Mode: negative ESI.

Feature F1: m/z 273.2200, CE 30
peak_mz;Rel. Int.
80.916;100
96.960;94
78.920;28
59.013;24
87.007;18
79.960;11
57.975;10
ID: The ion is C19H29O-. May be an in-source fragment. Some main peaks are unassigned, so the spectrum may be mixed. The spectrum may be mixed. Observed at 1.0 min.

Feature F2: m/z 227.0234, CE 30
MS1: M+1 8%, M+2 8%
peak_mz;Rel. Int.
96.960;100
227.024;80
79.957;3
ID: C6H11O7S-; most likely C6H12O7S as [M-H]-. No structure assigned. Observed at 1.1 min.
Annotated peaks: 96.960: HO4S-; 227.024: precursor

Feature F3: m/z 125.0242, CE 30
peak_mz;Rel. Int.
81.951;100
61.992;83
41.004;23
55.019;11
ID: The ion is C6H5O3-. Some main peaks are unassigned, so the spectrum may be mixed. Observed at 1.1 min.

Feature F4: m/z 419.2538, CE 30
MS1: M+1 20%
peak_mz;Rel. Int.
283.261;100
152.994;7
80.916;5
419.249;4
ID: Tentative composition C21H40O6P-. Observed at 1.0 min.
Annotated peaks: 152.994: C3H6O5P-; 283.261: C18H35O2-
Chance of each structure for C21H41O6P [M-H]-: CPA(18:0/0:0), CCCCCCCCCCCCCCCCCC(=O)OCC1COP(=O)(O)O1, p=0.46; not listed, p=0.54

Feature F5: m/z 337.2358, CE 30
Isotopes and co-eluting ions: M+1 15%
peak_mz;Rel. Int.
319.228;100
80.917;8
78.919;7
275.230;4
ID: C20H33O4-; most likely C20H34O4 as [M-H]-. No structure assigned. This scan alone may not settle the call. Observed at 1.0 min.
Annotated peaks: 319.228: C20H31O3- (H2O lost)

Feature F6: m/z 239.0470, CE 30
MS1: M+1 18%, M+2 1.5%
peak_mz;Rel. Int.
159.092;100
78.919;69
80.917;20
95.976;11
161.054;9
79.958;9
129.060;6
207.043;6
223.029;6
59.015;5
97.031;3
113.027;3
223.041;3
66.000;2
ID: Likely 2-(1H-indol-3-yl)ethylsulfamic acid, O=S(=O)(O)NCCc1c[nH]c2ccccc12 (C10H12N2O3S, [M-H]-). Class: Indoles and derivatives. Observed at 1.0 min.
Annotated peaks: 59.015: C2H3O2-; 159.092: C10H11N2- (SO3 lost)
Chance of each structure for C10H12N2O3S [M-H]-: 2-(1H-indol-3-yl)ethylsulfamic acid, O=S(=O)(O)NCCc1c[nH]c2ccccc12, p=0.73; not listed, p=0.27

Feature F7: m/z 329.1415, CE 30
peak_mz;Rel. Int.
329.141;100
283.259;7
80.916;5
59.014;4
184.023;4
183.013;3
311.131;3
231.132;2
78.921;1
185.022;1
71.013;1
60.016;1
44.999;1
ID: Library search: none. No formula scored well. Neutral losses: H2O to 311.131. Fragments with one fitting formula: 71.013 C3H3O2-, 59.014 C2H3O2-. The spectrum may be mixed. Observed at 0.8 min.

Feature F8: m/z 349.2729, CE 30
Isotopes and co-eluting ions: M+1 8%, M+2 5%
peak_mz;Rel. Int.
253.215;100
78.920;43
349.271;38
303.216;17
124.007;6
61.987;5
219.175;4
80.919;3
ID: Tentative composition C22H37O3-. This scan alone may not settle the call. Observed at 0.8 min.
Annotated peaks: 219.175: C15H23O-; 253.215: C16H29O2- (C6H8O lost); 349.271: precursor

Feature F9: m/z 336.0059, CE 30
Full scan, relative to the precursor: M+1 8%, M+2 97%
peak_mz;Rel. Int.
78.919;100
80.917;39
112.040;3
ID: Likely inorganic or metal-containing ion. This scan alone may not settle the call. Observed at 0.9 min.

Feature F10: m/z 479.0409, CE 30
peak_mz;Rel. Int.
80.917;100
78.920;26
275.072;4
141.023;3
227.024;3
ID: Likely inorganic or metal-containing ion. Observed at 0.9 min.

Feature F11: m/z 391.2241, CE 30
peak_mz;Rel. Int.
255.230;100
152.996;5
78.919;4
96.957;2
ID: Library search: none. Tentative formulas, best first: C19H36O6P- 0.56. Top candidate: [M-H]- of C19H37O6P. Assuming C19H36O6P-: peaks explained: 255.230 C16H31O2-, 152.996 C3H6O5P-. Observed at 1.0 min.

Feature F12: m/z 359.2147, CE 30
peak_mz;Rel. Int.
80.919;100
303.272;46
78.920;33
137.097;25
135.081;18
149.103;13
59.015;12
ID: Tentative composition C20H32NaO4-. This ion alone may not settle the call. Some main peaks are unassigned, so the spectrum may be mixed. Observed at 0.9 min.

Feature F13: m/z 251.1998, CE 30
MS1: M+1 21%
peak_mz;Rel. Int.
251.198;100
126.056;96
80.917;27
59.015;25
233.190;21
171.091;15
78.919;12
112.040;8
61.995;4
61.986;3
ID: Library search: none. No formula scored well. Neutral losses: H2O to 233.190. Fragments with one fitting formula: 59.015 C2H3O2-. Observed at 0.8 min.

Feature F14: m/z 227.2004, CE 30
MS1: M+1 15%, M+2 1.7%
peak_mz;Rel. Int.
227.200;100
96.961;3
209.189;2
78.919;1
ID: The ion is C14H27O2-. Observed at 0.8 min.

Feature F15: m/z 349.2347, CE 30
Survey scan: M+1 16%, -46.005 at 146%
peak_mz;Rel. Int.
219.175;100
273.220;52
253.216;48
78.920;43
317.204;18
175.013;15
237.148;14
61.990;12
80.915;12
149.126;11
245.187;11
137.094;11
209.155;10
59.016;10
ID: Tentative composition C21H33O4-. This scan alone may not settle the call. Observed at 0.9 min.
Annotated peaks: 209.155: C13H21O2-; 219.175: C15H23O-; 237.148: C14H21O3-; 253.216: C16H29O2- (C5H4O2 lost); 273.220: C19H29O- (C2H4O3 lost)

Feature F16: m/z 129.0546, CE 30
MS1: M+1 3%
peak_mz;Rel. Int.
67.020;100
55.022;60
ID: The ion is C6H9O3-. This scan alone may not settle the call. Observed at 1.0 min.
Annotated peaks: 67.020: C4H3O- (C2H6O2 lost)

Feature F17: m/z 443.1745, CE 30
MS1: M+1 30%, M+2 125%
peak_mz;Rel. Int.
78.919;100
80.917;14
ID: Tentative composition C22H36BrO4-. Observed at 0.9 min.
Annotated peaks: 78.919: Br-

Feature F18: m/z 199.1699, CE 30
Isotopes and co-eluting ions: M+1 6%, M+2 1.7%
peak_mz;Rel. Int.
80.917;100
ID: Tentative composition C12H23O2-. This scan alone may not settle the call. Some main peaks are unassigned, so the spectrum may be mixed. Observed at 0.9 min.

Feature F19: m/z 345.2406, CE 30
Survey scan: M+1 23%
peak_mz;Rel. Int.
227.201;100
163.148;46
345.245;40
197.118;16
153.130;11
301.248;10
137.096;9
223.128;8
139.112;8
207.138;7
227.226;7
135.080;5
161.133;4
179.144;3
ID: C22H33O3-; most likely C22H34O3 as [M-H]-. No structure assigned. Observed at 0.8 min.
Annotated peaks: 135.080: C9H11O-; 137.096: C9H13O-; 139.112: C9H15O-; 153.130: C10H17O-; 163.148: C12H19-; 197.118: C11H17O3-; 207.138: C13H19O2-; 227.201: C14H27O2-; 345.245: precursor

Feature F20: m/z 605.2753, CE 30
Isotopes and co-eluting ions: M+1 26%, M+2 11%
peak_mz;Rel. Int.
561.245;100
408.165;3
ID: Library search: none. Tentative formulas, best first: C23H45N2O16- 0.16. Observed at 1.0 min.

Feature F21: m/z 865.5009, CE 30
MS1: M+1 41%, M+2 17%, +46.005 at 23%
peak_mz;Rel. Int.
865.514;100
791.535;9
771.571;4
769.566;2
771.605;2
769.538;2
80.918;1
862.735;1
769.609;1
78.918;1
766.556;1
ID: Tentative composition C42H79N2O12P2-. This ion alone may not settle the call. Observed at 1.0 min.

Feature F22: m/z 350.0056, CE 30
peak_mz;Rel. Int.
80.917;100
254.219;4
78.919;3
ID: Likely inorganic or metal-containing ion. Observed at 0.8 min.

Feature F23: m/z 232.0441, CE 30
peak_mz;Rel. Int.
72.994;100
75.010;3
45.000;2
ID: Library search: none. Tentative formulas, best first: C8H10NO7- 0.76. Top candidate: [M-H]- of C8H11NO7. Fragments with one fitting formula: 72.994 C2HO3-. Observed at 0.8 min.

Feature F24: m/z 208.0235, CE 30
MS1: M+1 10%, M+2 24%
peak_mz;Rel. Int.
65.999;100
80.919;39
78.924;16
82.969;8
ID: Tentative composition C9H6NO5-. Observed at 0.8 min.
Annotated peaks: 65.999: C3NO-

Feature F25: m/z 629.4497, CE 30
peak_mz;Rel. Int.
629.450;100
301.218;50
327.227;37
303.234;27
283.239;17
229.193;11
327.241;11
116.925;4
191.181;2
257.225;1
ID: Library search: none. Tentative formulas, best first: C37H61N2O6- 0.10. Observed at 0.8 min.

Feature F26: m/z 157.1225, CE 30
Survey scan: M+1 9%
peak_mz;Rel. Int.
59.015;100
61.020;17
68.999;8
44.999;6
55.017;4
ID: C9H17O2-; most likely C9H18O2 as [M-H]-. No structure assigned. Observed at 1.1 min.
Annotated peaks: 44.999: CHO2-; 59.015: C2H3O2- (C7H14 lost)
Chance of each structure for C9H18O2 [M-H]-: Heptyl acetate, CCCCCCCOC(C)=O, p=0.32; not listed, p=0.68

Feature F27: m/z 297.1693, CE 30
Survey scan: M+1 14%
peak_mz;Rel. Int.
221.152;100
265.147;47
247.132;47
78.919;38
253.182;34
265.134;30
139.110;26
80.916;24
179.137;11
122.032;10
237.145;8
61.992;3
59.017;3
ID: C16H25O5-; most likely C16H26O5 as [M-H]-. No structure assigned. This scan alone may not settle the call. Observed at 1.0 min.
Annotated peaks: 221.152: C14H21O2- (C2H4O3 lost); 247.132: C15H19O3- (CH6O2 lost); 253.182: C15H25O3- (CO2 lost); 265.147: C15H21O4- (CH4O lost)
Chance of each structure for C16H26O5 [M-H]-: 9-(2-methoxy-3,4-dimethyl-5-oxofuran-2-yl)nonanoic acid, COC1(CCCCCCCCC(=O)O)OC(=O)C(C)=C1C (in silico), p=0.12; not listed, p=0.88

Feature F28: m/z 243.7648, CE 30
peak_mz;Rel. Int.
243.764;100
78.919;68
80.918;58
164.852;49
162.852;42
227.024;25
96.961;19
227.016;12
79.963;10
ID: Likely inorganic or metal-containing ion. Observed at 0.9 min.

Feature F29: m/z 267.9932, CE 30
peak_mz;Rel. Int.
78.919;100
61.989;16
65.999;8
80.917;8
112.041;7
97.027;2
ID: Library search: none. Tentative formulas, best first: C11H11BrNO2- 0.09. Observed at 0.9 min.

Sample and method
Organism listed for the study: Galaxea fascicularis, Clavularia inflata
Mass spectrometer: ABI Sciex 6600 TripleTOF
Material: whole coral holobiont
Time: 72 h
Treatment: control (27 °C)
Method: HILIC, negative mode
This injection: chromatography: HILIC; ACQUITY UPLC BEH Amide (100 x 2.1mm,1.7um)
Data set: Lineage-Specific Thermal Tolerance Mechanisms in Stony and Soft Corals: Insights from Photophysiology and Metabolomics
